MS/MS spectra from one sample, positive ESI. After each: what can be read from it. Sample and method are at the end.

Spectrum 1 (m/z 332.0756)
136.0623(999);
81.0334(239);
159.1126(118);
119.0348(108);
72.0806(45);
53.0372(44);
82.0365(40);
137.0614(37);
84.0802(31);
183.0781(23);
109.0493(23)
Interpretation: [M+H]+ of C10H14N5O6P; a weak lead is Deoxyadenosine monophosphate, Nc1ncnc2c1ncn2C1CC(O)C(COP(=O)(O)O)O1 or something close to it. Estimated probability 0.65. RT 118 s.
Peak assignments: 72.0806 C4H10N+; 81.0334 C5H5O+; 136.0623 C5H6N5+; 159.1126 C7H15N2O2+
Possible structures for C10H14N5O6P [M+H]+ (probability): Deoxyadenosine monophosphate, Nc1ncnc2c1ncn2C1CC(O)C(COP(=O)(O)O)O1 0.38; Nc1ncc2ncn(C3CC(O)C(COP(=O)(O)O)O3)c2n1 0.04; something else 0.58

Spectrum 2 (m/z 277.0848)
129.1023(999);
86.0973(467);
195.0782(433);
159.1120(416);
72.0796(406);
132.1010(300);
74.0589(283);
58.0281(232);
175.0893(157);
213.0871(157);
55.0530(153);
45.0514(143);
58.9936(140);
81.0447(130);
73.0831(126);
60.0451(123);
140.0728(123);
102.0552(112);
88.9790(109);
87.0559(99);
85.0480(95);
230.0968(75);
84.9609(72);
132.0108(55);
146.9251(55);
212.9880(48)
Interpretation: Composition C10H17N2O5S+; not identified further. A better scan would help confirm this. Estimated probability 0.92. RT 124 s.
Peak assignments: 58.0281 C2H4NO+; 60.0451 C2H6NO+; 81.0447 C4H5N2+; 86.0973 C5H12N+; 87.0559 C3H7N2O+; 102.0552 C4H8NO2+; 129.1023 C6H13N2O+; 132.0108 C4H6NO2S+; 159.1120 C7H15N2O2+; 175.0893 C7H15N2OS+; 213.0871 C9H13N2O4+ loss of CH4OS
Possible structures (probability): CS(=O)CCC(NC(=O)C1CCC(=O)N1)C(=O)O as [M+H]+ (in silico) 0.16; C[S+]([O-])CCC(NC(=O)C(N)CCC(=O)O)C(=O)O as [M+H-H2O]+ 0.04; something else 0.80

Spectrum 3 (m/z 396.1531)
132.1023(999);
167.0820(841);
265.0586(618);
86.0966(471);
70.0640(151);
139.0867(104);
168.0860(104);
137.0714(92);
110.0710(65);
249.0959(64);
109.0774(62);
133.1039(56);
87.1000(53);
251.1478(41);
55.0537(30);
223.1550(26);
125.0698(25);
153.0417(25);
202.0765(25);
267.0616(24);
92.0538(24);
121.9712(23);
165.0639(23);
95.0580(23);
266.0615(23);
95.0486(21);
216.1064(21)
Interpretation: Tentative formulas, best first: C14H27N3O8P+ (86% of fragment height). By mass alone: 137.0714 C7H9N2O+, 132.1023 C6H14NO2+, 110.0710 C5H8N3+, 86.0966 C5H12N+. Commonly read as 86.0966 (leucine or isoleucine immonium), though other structures fit. RT 122 s.

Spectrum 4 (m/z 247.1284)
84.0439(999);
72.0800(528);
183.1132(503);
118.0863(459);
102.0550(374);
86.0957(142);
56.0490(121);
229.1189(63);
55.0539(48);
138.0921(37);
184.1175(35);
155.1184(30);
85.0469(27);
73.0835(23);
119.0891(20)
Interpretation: [M+H]+ of C10H18N2O5; a weak lead is H-glu-val-oh, CC(C)C(NC(=O)C(N)CCC(=O)O)C(=O)O or something close to it. Estimated probability 0.65. RT 116 s.
Peak assignments: 55.0539 C4H7+; 56.0490 C3H6N+; 72.0800 C4H10N+; 84.0439 C4H6NO+; 86.0957 C5H12N+; 102.0550 C4H8NO2+; 118.0863 C5H12NO2+; 183.1132 C9H15N2O2+ loss of CH2O2 + H2O; 229.1189 C10H17N2O4+ loss of H2O
Possible structures for C10H18N2O5 [M+H]+ (probability): H-glu-val-oh, CC(C)C(NC(=O)C(N)CCC(=O)O)C(=O)O 0.65; gamma-glutamylvaline, CC(C)C(NC(=O)CCC(N)C(=O)O)C(=O)O 0.04; something else 0.31

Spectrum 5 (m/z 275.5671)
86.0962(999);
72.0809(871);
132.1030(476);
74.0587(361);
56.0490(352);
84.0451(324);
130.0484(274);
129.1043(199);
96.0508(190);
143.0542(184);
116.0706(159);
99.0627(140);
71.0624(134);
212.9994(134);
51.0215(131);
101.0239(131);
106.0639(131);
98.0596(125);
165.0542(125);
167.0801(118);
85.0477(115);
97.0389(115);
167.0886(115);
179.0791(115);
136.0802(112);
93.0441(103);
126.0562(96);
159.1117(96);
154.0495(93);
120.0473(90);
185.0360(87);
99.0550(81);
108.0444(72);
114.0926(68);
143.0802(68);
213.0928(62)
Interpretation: By mass alone: 72.0809 C4H10N+, 56.0490 C3H6N+. RT 125 s.

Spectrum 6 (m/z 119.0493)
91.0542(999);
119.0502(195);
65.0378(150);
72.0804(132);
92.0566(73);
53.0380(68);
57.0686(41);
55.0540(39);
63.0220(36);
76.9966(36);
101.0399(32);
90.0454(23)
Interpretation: Tentative composition C8H7O+. Possibly formed in the source. Estimated probability 0.84. RT 117 s.
Peak assignments: 53.0380 C4H5+ loss of C4H2O; 65.0378 C5H5+ loss of C3H2O; 91.0542 C7H7+ loss of CO; 119.0502 C8H7O+ (precursor)

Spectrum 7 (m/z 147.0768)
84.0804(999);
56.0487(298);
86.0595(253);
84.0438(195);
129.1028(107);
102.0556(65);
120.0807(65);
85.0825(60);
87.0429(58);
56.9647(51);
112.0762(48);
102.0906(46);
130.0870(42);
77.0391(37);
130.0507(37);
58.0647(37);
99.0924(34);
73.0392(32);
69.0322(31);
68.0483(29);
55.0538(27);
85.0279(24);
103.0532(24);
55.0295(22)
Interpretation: Composition C5H11N2O3+; not identified further. RT 108 s.

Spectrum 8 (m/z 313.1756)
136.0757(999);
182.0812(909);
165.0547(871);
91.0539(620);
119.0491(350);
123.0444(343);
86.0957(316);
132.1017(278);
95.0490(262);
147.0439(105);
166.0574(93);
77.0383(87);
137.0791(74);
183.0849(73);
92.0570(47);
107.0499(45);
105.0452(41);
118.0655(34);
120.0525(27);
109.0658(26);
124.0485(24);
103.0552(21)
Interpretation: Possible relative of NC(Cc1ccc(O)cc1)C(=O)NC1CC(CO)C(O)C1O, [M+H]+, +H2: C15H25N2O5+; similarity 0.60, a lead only. Tentative formulas, best first: C15H25N2O5+ (88% of fragment height). The first would be C15H24N2O5 as [M+H]+. Assuming C15H25N2O5+: fragments: 182.0812 C9H12NO3+, 165.0547 C9H9O3+, 147.0439 C9H7O2+, 136.0757 C8H10NO+, 132.1017 C6H14NO2+, 123.0444 C7H7O2+, 119.0491 C8H7O+, 107.0499 C7H7O+, 105.0452 C6H5N2+, 95.0490 C6H7O+, 91.0539 C7H7+, 86.0957 C5H12N+, 77.0383 C6H5+. RT 121 s.

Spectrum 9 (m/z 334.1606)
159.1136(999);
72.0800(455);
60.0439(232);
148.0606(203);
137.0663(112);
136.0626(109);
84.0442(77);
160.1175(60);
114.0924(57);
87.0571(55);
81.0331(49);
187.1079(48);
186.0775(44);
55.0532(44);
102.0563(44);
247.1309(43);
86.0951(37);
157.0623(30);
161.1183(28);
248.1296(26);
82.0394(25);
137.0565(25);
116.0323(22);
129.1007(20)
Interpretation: [M+H]+ of C13H23N3O7; a weak lead is Ser-Val-Glu, CC(C)C(NC(=O)C(N)CO)C(=O)NC(CCC(=O)O)C(=O)O or something close to it. Estimated probability 0.52. RT 117 s.
Peak assignments: 60.0439 C2H6NO+; 72.0800 C4H10N+; 81.0331 C5H5O+; 84.0442 C4H6NO+; 114.0924 C6H12NO+; 136.0626 C7H8N2O+•; 148.0606 C5H10NO4+; 159.1136 C7H15N2O2+; 187.1079 C8H15N2O3+
Possible structures for C13H23N3O7 [M+H]+ (probability): Ser-Val-Glu, CC(C)C(NC(=O)C(N)CO)C(=O)NC(CCC(=O)O)C(=O)O 0.52; something else 0.48

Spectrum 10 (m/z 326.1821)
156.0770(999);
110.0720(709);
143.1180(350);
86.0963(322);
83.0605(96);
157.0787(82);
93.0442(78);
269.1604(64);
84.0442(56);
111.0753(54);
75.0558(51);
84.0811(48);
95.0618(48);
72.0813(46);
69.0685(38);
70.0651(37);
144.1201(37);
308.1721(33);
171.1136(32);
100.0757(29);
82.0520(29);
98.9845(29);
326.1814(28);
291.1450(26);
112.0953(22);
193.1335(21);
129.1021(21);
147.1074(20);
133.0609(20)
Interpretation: [M+H]+ of C14H23N5O4; a weak lead is CCC(C)C(NC(=O)CN)C(=O)NC(Cc1cnc[nH]1)C(=O)O or something close to it. Likely class: Polypeptides. Estimated probability 0.52. RT 109 s.
Peak assignments: 72.0813 C4H10N+; 75.0558 C2H7N2O+; 83.0605 C4H7N2+; 84.0442 C4H6NO+; 84.0811 C5H10N+; 86.0963 C5H12N+; 93.0442 C5H5N2+; 110.0720 C5H8N3+; 143.1180 C7H15N2O+; 156.0770 C6H10N3O2+; 269.1604 C12H21N4O3+ loss of C2H3NO; 326.1814 C14H24N5O4+ (precursor)
Possible structures for C14H23N5O4 [M+H]+ (probability): CCC(C)C(NC(=O)CN)C(=O)NC(Cc1cnc[nH]1)C(=O)O 0.38; CC(C)CC(NC(=O)CN)C(=O)NC(Cc1cnc[nH]1)C(=O)O 0.05; something else 0.57

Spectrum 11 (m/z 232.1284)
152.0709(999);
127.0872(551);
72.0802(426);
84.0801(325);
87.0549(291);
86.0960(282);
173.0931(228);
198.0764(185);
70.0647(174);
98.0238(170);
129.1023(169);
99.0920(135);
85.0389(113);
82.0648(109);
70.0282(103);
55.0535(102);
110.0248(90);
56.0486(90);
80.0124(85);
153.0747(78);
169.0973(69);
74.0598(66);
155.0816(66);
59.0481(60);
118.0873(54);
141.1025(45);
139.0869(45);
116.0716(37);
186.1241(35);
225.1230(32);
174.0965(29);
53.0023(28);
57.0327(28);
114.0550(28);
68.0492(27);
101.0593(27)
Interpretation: [M+H]+ of C9H17N3O4; a weak lead is Asn-Val, CC(C)C(NC(=O)C(N)CC(N)=O)C(=O)O or something close to it. Likely class: Carboxylic acids and derivatives. Estimated probability 0.68. RT 110 s.
Peak assignments: 55.0535 C4H7+; 56.0486 C3H6N+; 70.0282 C3H4NO+; 70.0647 C4H8N+; 72.0802 C4H10N+; 74.0598 C3H8NO+; 80.0124 C4H2NO+; 82.0648 C5H8N+; 84.0801 C5H10N+; 85.0389 C3H5N2O+; 86.0960 C5H12N+; 87.0549 C3H7N2O+; 98.0238 C4H4NO2+; 99.0920 C5H11N2+; 110.0248 C5H4NO2+; 118.0873 C5H12NO2+; 127.0872 C6H11N2O+; 129.1023 C6H13N2O+; 139.0869 C7H11N2O+ loss of C2H7NO3; 141.1025 C7H13N2O+ loss of C2H5NO3; 152.0709 C8H10NO2+ loss of CH8N2O2; 155.0816 C7H11N2O2+ loss of C2H7NO2; 169.0973 C8H13N2O2+ loss of CH5NO2; 173.0931 C7H13N2O3+ loss of C2H5NO
Possible structures for C9H17N3O4 [M+H]+ (probability): Asn-Val, CC(C)C(NC(=O)C(N)CC(N)=O)C(=O)O 0.68; something else 0.32

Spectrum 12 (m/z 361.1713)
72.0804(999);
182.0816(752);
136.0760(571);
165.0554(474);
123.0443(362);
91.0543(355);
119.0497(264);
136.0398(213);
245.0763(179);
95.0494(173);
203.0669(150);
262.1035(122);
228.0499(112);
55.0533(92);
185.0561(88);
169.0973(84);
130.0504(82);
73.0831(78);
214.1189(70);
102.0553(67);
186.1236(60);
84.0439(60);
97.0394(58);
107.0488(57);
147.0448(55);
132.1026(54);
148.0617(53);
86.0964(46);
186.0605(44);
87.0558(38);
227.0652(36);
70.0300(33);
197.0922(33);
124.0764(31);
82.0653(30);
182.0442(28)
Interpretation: [M+H]+ of C14H24N4O7; a weak lead is Val-Asn-Glu, CC(C)C(N)C(=O)NC(CC(N)=O)C(=O)NC(CCC(=O)O)C(=O)O or something close to it. Estimated probability 0.52. RT 120 s.
Peak assignments: 72.0804 C4H10N+; 84.0439 C4H6NO+; 86.0964 C5H12N+; 91.0543 C7H7+; 95.0494 C6H7O+; 97.0394 C4H5N2O+; 102.0553 C4H8NO2+; 107.0488 C7H7O+; 119.0497 C8H7O+; 123.0443 C7H7O2+; 130.0504 C5H8NO3+; 132.1026 C6H14NO2+; 136.0398 C7H6NO2+; 136.0760 C8H10NO+; 147.0448 C9H7O2+; 165.0554 C9H9O3+; 169.0973 C8H13N2O2+; 182.0816 C9H12NO3+; 185.0561 C7H9N2O4+; 186.1236 C8H16N3O2+; 203.0669 C7H11N2O5+; 214.1189 C9H16N3O3+; 228.0499 C9H10NO6+; 245.0763 C9H13N2O6+; 262.1035 C9H16N3O6+ loss of C5H9NO
Possible structures for C14H24N4O7 [M+H]+ (probability): Val-Asn-Glu, CC(C)C(N)C(=O)NC(CC(N)=O)C(=O)NC(CCC(=O)O)C(=O)O 0.42; something else 0.58

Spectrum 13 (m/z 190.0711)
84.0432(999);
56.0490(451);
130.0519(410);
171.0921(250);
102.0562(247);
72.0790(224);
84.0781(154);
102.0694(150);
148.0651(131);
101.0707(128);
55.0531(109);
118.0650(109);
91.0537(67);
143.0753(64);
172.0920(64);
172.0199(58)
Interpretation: Likely formula C7H11NO5 ([M+H]+, ion C7H12NO5+). RT 118 s.

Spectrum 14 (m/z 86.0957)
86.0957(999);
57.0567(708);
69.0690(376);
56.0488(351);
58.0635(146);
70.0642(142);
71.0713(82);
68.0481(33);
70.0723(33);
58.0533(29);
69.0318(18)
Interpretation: Tentative formulas, best first: C5H12N+ (38% of fragment height). The first would be C5H11N as [M+H]+. Assuming C5H12N+: main product ions: 69.0690 C5H9+, 56.0488 C3H6N+. Precursor loses NH3 to 69.0690, C2H4 to 58.0635. RT 111 s.

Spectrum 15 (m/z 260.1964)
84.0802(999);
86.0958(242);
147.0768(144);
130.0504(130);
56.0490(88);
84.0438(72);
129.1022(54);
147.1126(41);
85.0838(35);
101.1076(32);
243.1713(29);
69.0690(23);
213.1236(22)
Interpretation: [M+H]+ of C12H25N3O3; probably H-Lys-Leu-OH, CC(C)CC(NC(=O)C(N)CCCCN)C(=O)O or a near isomer. Likely class: Carboxylic acids and derivatives. Estimated probability 0.75. RT 111 s.
Peak assignments: 56.0490 C3H6N+; 84.0438 C4H6NO+; 84.0802 C5H10N+; 86.0958 C5H12N+; 129.1022 C6H13N2O+; 130.0504 C5H8NO3+; 147.0768 C5H11N2O3+; 147.1126 C6H15N2O2+
Possible structures for C12H25N3O3 [M+H]+ (probability): Lysyl-Isoleucine, CCC(C)C(NC(=O)C(N)CCCCN)C(=O)O 0.09; isoleucyl-lysine, CCC(C)C(N)C(=O)NC(CCCCN)C(=O)O 0.05; H-Lys-Leu-OH, CC(C)CC(NC(=O)C(N)CCCCN)C(=O)O 0.05; 6-amino-2-(2-aminohexanoylamino)hexanoic acid, CCCCC(N)C(=O)NC(CCCCN)C(=O)O 0.03; something else 0.78

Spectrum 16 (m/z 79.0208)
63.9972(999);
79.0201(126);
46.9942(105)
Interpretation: Likely Dimethyl sulfoxide, C[S+](C)[O-] (C2H6OS, [M+H]+). A better scan would help confirm this. Estimated probability 0.84. RT 123 s.
Peak assignments: 46.9942 CH3S+ loss of CH4O
Possible structures for C2H6OS [M+H]+ (probability): Dimethyl sulfoxide, C[S+](C)[O-] 0.84; something else 0.16

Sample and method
Source: Pseudomonas aeruginosa
Instrument: timsTOF Pro
Study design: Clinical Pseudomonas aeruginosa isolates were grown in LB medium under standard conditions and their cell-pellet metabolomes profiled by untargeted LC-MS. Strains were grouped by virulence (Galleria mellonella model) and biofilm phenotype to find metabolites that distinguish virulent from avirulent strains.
Sample metadata: medium: LB medium; material: bacterial cell pellet; time: grown to OD600 about 2; extract: methanol; strain: isolate MHH17767; method: reversed-phase C18 LC-MS, ESI positive, timsTOF Pro
Data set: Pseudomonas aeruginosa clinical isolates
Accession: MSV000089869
